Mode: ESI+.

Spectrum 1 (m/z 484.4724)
89.060  898
133.086  420
200.201  759 C12H26NO+
219.174  999 C15H23O+
228.232  735 C14H30NO+
255.231  256 C16H31O2+
267.124  305
283.263  588 C18H35O2+
311.294  532 C20H39O2+
484.472  530 C30H62NO3+ precursor
Call: Tentative composition C30H62NO3+. (p = 0.88). RT 3475 s.

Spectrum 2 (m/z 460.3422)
57.071  91 C4H9+
81.070  56 C6H9+
95.086  84 C7H11+
109.101  84 C8H13+
195.138  999 C12H19O2+
196.141  143
219.174  251 C15H23O+
220.177  66
240.113  78
366.134  70
Call: Ion C28H46NO4+, likely [M+NH4]+ of C28H42O4; structure open. (p = 0.77). RT 3474 s.

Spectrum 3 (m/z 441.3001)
57.071  999 C4H9+
69.070  208 C5H9+
71.086  213 C5H11+
81.070  386 C6H9+
83.086  221 C6H11+
95.086  520 C7H11+
101.060  267 C5H9O2+
109.101  431 C8H13+
111.044  376 C6H7O2+
219.174  284 C15H23O+
Call: Tentative composition C28H41O4+. (p = 0.63). RT 3485 s.

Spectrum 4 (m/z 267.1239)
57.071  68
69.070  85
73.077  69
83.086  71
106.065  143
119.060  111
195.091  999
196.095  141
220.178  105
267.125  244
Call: Candidate ion formulas, none certain: C15H15N4O+ (score 0.76, explains 64%). If right, neutral C15H14N4O, [M+H]+. Assuming C15H15N4O+: assigned ions: 195.091 C13H11N2+, 119.060 C7H7N2+, 106.065 C7H8N+, 73.077 C3H9N2+, 69.070 C5H9+, 57.071 C4H9+. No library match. RT 3476 s.

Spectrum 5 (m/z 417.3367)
57.071  608 C4H9+
60.045  999
69.070  448 C5H9+
71.086  507 C5H11+
81.070  714 C6H9+
95.086  982 C7H11+
109.101  635 C8H13+
121.101  472 C9H13+
123.117  433 C9H15+
397.423  816
Call: Tentative composition C27H45O3+. (p = 0.87). RT 3472 s.
Chance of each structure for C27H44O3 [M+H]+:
  Calcitriol, C=C1C(=CC=C2CCCC3(C)C2CCC3C(C)CCCC(C)(C)O)CC(O)CC1O, p=24%
  Secalciferol, C=C1CCC(O)CC1=CC=C1CCCC2(C)C1CCC2C(C)CCC(O)C(C)(C)O, p=18%
  epoxy-7alpha-hydroxycholesterol, CC(CCC1OC1(C)C)C1CCC2C3C(O)C=C4CC(O)CCC4(C)C3CCC12C, p=14%
  Tacalcitol, C=C1C(=CC=C2CCCC3(C)C2CCC3C(C)CCC(O)C(C)C)CC(O)CC1O, p=9%
  something else, p=35%

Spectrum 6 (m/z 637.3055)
57.071  598 C4H9+
147.117  363 C11H15+
219.174  603 C15H23O+
337.024  822 C11H15O8P2+
393.086  710 C15H23O8P2+
469.117  376 C21H27O8P2+
525.180  999 C25H35O8P2+
526.181  238
581.242  706 C29H43O8P2+ (loss of C4H8)
582.243  298
Call: Ion C33H51O8P2+, likely [M+H]+ of C33H50O8P2; structure open. A better scan would help confirm this. (p = 0.74). RT 3474 s.
Chance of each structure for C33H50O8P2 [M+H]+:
  CC(C)(C)c1ccc(OP2(=O)OCC3(CO2)COP(=O)(Oc2ccc(C(C)(C)C)cc2C(C)(C)C)OC3)c(C(C)(C)C)c1, p=35%
  something else, p=65%

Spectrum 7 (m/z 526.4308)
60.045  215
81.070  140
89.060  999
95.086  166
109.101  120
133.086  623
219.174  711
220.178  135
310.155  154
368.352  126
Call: Small ions: 133.086 C6H13O3+, 109.101 C8H13+, 95.086 C7H11+, 89.060 C4H9O2+, 81.070 C6H9+. Formula: undetermined. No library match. RT 3480 s.

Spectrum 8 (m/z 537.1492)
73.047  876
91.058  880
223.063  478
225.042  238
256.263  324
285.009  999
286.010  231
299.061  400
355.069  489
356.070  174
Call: Reads as siloxane background ion. (p = 0.95). RT 3483 s.

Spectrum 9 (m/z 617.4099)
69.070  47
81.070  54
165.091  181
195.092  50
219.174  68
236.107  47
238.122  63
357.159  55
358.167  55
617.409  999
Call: Small ions: 81.070 C6H9+. Formula: undetermined. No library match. RT 3475 s.

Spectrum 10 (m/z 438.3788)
57.071  252 C4H9+
81.070  215 C6H9+
89.060  999
95.086  256 C7H11+
109.101  215 C8H13+
121.101  155 C9H13+
133.086  592
239.148  174 C10H23O6+
327.078  544
383.141  161
Call: Tentative composition C23H52NO6+. (p = 0.71). RT 3473 s.
Chance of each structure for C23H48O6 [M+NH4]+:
  2-[2-[2-[2-(2-tridecoxyethoxy)ethoxy]ethoxy]ethoxy]ethanol, CCCCCCCCCCCCCOCCOCCOCCOCCOCCO, p=7%
  CCCCCCCCCCCC(C)OCCOCCOCCOCCOCCO (in silico), p=3%
  something else, p=90%

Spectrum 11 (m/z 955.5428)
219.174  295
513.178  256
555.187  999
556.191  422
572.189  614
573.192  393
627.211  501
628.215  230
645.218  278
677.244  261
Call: Formula: undetermined. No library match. RT 3482 s.

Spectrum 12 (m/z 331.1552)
62.061  783 C2H8NO+
94.065  368 C6H8N+
98.984  251
119.060  371 C7H7N2+
163.111  145
167.993  197
212.118  999 C13H14N3+
213.121  157
238.097  170 C14H12N3O+ (loss of C6H7N)
274.035  187
Call: Tentative composition C20H19N4O+. Class: Benzene and substituted derivatives. (p = 0.69). RT 3480 s.
Chance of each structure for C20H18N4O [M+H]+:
  1-(N,N'-diphenylcarbamimidoyl)-3-phenylurea, O=C(NC(=Nc1ccccc1)Nc1ccccc1)Nc1ccccc1, p=32%
  something else, p=68%

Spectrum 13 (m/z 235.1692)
57.071  160 C4H9+
81.070  12 C6H9+
95.086  18 C7H11+
104.071  11
109.101  15 C8H13+
179.106  232 C11H15O2+ (loss of C4H8)
180.110  30
213.011  43
233.154  20
235.169  999 C15H23O2+ precursor
Call: Tentatively 3,5-Ditert-butyl-4-hydroxybenzaldehyde, CC(C)(C)c1cc(C=O)cc(C(C)(C)C)c1O or a related isomer (C15H22O2, [M+H]+). (p = 0.55). RT 3474 s.
Chance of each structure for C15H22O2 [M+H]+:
  3,5-Ditert-butyl-4-hydroxybenzaldehyde, CC(C)(C)c1cc(C=O)cc(C(C)(C)C)c1O, p=42%
  3,5-Di-tert-butylsalicylaldehyde, CC(C)(C)c1cc(C=O)c(O)c(C(C)(C)C)c1, p=6%
  something else, p=52%

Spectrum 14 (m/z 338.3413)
57.071  369 C4H9+
69.070  398 C5H9+
74.097  260 C4H12N+
81.070  289 C6H9+
83.086  376 C6H11+
88.022  999
95.086  393 C7H11+
97.102  342 C7H13+
109.101  260 C8H13+
299.061  406
Call: Ion formula C22H44NO+; adduct and structure open. (p = 1.00). RT 3482 s.

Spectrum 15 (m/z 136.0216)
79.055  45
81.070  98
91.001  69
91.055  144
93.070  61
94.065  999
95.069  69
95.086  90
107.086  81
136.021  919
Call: Tentative composition C7H6NS+. This spectrum alone may not be enough to confirm it. RT 3475 s.

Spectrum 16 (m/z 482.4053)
81.070  132 C6H9+
89.060  999
95.086  123 C7H11+
109.101  128 C8H13+
121.101  90 C9H13+
133.086  527
177.112  111
200.200  101 C12H26NO+
219.174  376 C15H23O+
228.232  96 C14H30NO+
Call: Ion C25H56NO7+, likely [M+NH4]+ of C25H52O7; structure open. A better scan would help confirm this. (p = 0.77). RT 3480 s.
Chance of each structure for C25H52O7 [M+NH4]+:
  CCCCCCCCCCCCCOCCOCCOCCOCCOCCOCCO, p=15%
  CCCCCCCCCCCC(C)OCCOCCOCCOCCOCCOCCO (in silico), p=9%
  something else, p=76%

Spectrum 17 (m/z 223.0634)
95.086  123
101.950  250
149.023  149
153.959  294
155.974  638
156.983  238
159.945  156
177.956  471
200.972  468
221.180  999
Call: Probably not a sample metabolite as such: iron adduct ion, FeC8H18NONa+. (p = 0.94). RT 3476 s.

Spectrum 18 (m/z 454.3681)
57.071  74 C4H9+
81.070  89 C6H9+
89.060  197
95.086  129 C7H11+
109.101  78 C8H13+
121.101  58 C9H13+
133.086  111
213.121  76
219.174  999 C15H23O+
220.177  155
Call: Tentative composition C30H48NO2+. (p = 0.51). RT 3483 s.

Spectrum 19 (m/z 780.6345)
104.107  465 C5H14NO+
132.102  124 C6H14NO2+
219.174  999 C15H23O+
220.177  97
780.633  37 C46H86NO8+ precursor
Call: Tentative composition C46H86NO8+. RT 3477 s.

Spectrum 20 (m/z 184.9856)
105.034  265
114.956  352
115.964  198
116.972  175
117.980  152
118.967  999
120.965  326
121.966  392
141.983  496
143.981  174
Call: Reads as inorganic or metal-containing ion. (p = 0.80). RT 3473 s.

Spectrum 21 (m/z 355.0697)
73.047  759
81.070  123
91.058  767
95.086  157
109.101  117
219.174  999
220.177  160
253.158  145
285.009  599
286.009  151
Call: Reads as siloxane background ion. (p = 0.95). RT 3488 s.

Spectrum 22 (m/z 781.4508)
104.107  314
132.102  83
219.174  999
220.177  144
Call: Small ions: 132.102 C6H14NO2+, 104.107 C5H14NO+. Formula: undetermined. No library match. RT 3479 s.

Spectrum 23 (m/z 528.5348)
60.045  781
81.070  219 C6H9+
89.060  540
95.086  238 C7H11+
133.086  327
219.174  999
220.177  140
310.155  261
492.514  318 C33H66NO+ (loss of 2 H2O)
510.524  192 C33H68NO2+ (loss of H2O)
Call: Tentative composition C33H70NO3+. Class: Fatty Acyls. (p = 0.62). RT 3478 s.

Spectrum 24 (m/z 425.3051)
57.071  608 C4H9+
67.055  331 C5H7+
69.070  351 C5H9+
81.070  850 C6H9+
89.060  679
95.086  999 C7H11+
109.101  677 C8H13+
123.117  359 C9H15+
133.086  350
167.070  637 C9H11O3+
Call: Ion C28H41O3+, likely [M+H]+ of C28H40O3; structure open. Class: Prenol lipids. (p = 0.89). RT 3488 s.
Chance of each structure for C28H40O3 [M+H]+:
  COC1=CC(=O)C(C)=C(CC=C(C)CCC=C(C)CCC=C(C)CCC=C(C)C)C1=O, p=45%
  COC1=CC(=O)C(CC=C(C)CCC=C(C)CCC=C(C)CCC=C(C)C)=C(C)C1=O (in silico), p=3%
  something else, p=52%

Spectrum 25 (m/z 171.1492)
55.055  110 C4H7+
57.071  78 C4H9+
72.045  432 C3H6NO+ (loss of C6H13N)
83.086  135 C6H11+ (loss of C3H8N2O)
89.071  705 C3H9N2O+ (loss of C6H10)
109.101  66 C8H13+ (loss of CH6N2O)
130.159  752
131.086  85
131.162  69
171.149  999 C9H19N2O+ precursor
Call: Tentatively 3-Cyclohexyl-1,1-dimethylurea, CN(C)C(=O)NC1CCCCC1 (C9H18N2O, [M+H]+). (p = 0.51). RT 3480 s.
Chance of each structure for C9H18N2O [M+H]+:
  3-Cyclohexyl-1,1-dimethylurea, CN(C)C(=O)NC1CCCCC1, p=51%
  something else, p=49%

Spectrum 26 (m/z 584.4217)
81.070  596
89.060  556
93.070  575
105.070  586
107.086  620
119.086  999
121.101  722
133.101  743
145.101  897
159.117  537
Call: Small ions: 159.117 C12H15+, 145.101 C11H13+, 133.101 C10H13+, 121.101 C9H13+, 119.086 C9H11+, 107.086 C8H11+, 105.070 C8H9+, 93.070 C7H9+, 89.060 C4H9O2+, 81.070 C6H9+. Formula: undetermined. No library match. RT 3479 s.

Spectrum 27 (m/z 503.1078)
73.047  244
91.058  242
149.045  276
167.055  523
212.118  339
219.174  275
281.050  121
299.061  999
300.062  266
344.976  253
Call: Small ions: 149.045 C5H9O5+. Formula: undetermined. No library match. RT 3484 s.

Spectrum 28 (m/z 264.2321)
81.070  68 C6H9+
83.086  62 C6H11+
95.086  69 C7H11+
119.060  70
195.091  80
219.174  999 C15H23O+ (loss of C2H7N)
220.177  176
223.063  104
225.042  392
226.043  68
Call: Tentative composition C17H30NO+. A better scan would help confirm this. (p = 0.73). RT 3480 s.

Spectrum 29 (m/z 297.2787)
57.071  980 C4H9+
69.070  709 C5H9+
81.070  707 C6H9+
83.086  724 C6H11+
95.086  724 C7H11+
97.101  678 C7H13+
121.101  628 C9H13+
233.900  672
240.138  568
256.263  999
Call: Ion formula C19H37O2+; adduct and structure open. (p = 1.00). RT 3476 s.

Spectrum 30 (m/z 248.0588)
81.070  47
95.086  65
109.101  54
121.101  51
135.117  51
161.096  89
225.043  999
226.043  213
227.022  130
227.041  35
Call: Reads as siloxane background ion. (p = 0.95). RT 3484 s.

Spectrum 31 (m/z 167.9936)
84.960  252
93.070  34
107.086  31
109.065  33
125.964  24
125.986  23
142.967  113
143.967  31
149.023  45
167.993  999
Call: Formula: undetermined. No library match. RT 3481 s.

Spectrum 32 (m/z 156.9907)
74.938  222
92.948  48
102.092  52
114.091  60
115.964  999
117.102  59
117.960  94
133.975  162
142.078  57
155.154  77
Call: Reads as inorganic or metal-containing ion. (p = 0.80). RT 3472 s.

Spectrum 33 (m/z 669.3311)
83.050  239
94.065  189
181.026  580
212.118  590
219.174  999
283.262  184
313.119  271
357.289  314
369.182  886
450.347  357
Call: Small ions: 94.065 C6H8N+, 83.050 C5H7O+. Formula: undetermined. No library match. RT 3475 s.

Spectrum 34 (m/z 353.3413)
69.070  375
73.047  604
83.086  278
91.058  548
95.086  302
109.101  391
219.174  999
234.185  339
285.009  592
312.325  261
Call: Ion C23H45O2+, likely [M+H]+ of C23H44O2; structure open. Much of the strong signal is not assigned to this ion. RT 3472 s.

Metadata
Organism: Nelumbo nucifera
MS platform: Q Exactive
Study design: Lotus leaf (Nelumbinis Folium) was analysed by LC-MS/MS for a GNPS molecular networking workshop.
Sample: method: Q Exactive; material: leaf
Project: Workshop molecular network
